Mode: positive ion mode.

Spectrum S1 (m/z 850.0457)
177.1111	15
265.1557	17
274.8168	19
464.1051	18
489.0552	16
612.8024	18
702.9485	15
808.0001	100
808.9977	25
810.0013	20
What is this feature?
Precursor loses C3H6 to 808.0001. No confident formula. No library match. RT = 303 s

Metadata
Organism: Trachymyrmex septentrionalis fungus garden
Acquired on: maXis
Study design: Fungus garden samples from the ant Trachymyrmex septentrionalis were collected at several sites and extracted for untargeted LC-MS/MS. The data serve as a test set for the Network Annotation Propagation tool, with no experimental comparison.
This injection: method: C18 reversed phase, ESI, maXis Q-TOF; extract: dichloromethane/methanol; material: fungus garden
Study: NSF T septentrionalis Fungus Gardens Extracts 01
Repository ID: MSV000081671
